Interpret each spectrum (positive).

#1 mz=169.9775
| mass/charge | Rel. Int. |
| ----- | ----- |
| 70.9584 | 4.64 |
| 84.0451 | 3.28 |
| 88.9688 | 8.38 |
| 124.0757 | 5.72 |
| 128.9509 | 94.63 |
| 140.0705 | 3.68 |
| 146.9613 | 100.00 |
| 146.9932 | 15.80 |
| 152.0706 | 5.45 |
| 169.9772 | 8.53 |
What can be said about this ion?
Likely inorganic or metal-containing ion. RT = 68 s

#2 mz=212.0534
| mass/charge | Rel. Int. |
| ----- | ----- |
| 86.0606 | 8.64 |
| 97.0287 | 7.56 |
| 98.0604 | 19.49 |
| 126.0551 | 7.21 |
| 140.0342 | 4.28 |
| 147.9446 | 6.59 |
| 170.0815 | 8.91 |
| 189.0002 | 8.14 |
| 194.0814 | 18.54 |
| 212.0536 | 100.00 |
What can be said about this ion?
Best ion formula, uncertain: C7H11NNaO5+. This ion alone may not settle the call. RT = 68 s

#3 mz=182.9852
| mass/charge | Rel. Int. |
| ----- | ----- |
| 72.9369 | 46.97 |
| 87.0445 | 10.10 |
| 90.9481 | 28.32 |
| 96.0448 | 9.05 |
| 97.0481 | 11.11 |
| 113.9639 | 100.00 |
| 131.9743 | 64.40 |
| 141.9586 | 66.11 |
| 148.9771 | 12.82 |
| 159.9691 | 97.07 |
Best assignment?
Likely inorganic or metal-containing ion. RT = 77 s

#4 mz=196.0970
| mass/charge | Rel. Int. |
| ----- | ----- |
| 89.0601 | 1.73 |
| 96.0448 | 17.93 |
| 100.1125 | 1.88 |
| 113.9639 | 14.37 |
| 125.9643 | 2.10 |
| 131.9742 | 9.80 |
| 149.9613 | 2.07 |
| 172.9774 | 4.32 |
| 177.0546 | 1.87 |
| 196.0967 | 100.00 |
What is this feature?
Best ion formula, uncertain: C10H14NO3+. RT = 91 s

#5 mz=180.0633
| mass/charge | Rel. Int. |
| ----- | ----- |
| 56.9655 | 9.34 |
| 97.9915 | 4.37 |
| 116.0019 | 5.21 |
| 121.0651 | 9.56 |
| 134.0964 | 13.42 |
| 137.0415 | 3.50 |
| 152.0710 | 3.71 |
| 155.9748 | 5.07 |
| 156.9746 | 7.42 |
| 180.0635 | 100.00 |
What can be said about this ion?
The ion is C7H11NNaO3+. This ion alone may not settle the call. RT = 93 s

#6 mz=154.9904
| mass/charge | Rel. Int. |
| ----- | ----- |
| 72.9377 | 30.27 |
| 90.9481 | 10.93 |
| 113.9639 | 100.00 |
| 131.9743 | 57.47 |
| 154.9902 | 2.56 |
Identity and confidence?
Likely inorganic or metal-containing ion. RT = 95 s

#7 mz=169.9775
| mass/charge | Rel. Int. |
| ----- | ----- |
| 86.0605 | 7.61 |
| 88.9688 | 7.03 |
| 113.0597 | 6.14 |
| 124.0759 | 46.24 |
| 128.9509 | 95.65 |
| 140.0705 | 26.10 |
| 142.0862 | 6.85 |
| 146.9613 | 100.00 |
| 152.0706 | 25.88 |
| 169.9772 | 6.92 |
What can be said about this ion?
Likely iron adduct ion: FeC4H6N2O2+. RT = 105 s

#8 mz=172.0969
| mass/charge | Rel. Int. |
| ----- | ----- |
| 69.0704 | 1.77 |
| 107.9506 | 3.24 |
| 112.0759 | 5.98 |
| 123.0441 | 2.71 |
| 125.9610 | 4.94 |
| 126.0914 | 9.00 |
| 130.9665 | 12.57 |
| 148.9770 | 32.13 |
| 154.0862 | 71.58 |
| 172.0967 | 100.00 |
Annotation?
Likely formula C8H13NO3 ([M+H]+, ion C8H14NO3+). RT = 105 s.
Peak formulas, by exact mass: 112.0759: C6H10NO+; 126.0914: C7H12NO+; 154.0862: C8H12NO2+; 172.0967: precursor

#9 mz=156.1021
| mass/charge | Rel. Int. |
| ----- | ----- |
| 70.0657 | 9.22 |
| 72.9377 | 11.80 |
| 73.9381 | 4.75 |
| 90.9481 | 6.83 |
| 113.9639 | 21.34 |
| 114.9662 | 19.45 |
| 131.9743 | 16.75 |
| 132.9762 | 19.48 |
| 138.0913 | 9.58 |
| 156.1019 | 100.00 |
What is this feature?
Mass differences fit H2O to 138.0913. By mass alone: 138.0913 C8H12NO+. RT = 106 s

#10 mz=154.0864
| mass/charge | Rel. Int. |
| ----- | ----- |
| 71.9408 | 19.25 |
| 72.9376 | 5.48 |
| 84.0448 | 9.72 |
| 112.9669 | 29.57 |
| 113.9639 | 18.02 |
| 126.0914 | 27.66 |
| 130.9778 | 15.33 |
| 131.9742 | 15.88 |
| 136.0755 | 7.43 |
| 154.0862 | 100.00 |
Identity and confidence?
The ion is C8H12NO2+. RT = 107 s

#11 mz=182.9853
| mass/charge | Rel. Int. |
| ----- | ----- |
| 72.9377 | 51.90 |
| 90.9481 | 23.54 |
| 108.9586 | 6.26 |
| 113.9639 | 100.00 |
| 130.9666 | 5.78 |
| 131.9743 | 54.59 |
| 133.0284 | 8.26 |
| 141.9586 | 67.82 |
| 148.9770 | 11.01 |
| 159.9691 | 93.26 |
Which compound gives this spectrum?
Likely inorganic or metal-containing ion. RT = 111 s

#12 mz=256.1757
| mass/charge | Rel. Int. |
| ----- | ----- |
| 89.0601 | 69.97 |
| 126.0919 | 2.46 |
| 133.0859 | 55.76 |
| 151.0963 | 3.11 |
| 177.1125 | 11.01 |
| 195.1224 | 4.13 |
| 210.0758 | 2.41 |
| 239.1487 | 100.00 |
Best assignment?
Likely pentaethylene glycol, OCCOCCOCCOCCOCCO or a close isomer (C10H22O6, [M+NH4]+). Likely class: Organooxygen compounds. RT = 112 s.
Peak formulas, by exact mass: 89.0601: C4H9O2+; 133.0859: C6H13O3+; 177.1125: C8H17O4+; 195.1224: C8H19O5+; 239.1487: C10H23O6+
Chance of each structure for C10H22O6 [M+NH4]+: pentaethylene glycol, OCCOCCOCCOCCOCCO: 0.46; other: 0.54

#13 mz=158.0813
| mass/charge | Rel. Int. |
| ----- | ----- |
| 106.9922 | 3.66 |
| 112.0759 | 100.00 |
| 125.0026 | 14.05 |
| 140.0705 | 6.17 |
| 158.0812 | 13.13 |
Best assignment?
The ion is C7H12NO3+. RT = 128 s.
Peak formulas, by exact mass: 112.0759: C6H10NO+; 140.0705: C7H10NO2+; 158.0812: precursor
Chance of each structure for C7H13NO4 [M+H-H2O]+: 2-aminoheptanedioic acid, NC(CCCCC(=O)O)C(=O)O: 0.28; other: 0.72

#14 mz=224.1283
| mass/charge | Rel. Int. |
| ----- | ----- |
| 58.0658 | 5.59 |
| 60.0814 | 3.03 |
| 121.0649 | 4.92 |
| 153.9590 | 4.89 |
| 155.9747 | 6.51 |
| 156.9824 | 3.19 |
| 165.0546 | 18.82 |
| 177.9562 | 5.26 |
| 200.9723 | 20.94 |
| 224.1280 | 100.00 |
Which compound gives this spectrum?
Best ion formula, uncertain: C12H18NO3+. RT = 138 s

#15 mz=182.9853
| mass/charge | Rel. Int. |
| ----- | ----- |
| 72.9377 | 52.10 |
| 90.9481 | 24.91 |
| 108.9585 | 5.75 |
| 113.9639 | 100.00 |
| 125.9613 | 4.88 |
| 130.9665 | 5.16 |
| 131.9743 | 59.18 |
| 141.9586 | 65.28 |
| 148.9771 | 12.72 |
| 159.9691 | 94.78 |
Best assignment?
Likely inorganic or metal-containing ion. RT = 154 s

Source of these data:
Source: Solanum
MS platform: Q Exactive Plus
Preparation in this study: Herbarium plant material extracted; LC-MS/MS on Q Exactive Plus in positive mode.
Material: herbarium plant specimen
Method: positive mode, Q Exactive Plus
Data set: RFA Herbarium Solanum samples 2018
Tags: Solanum, Herbarium
Repository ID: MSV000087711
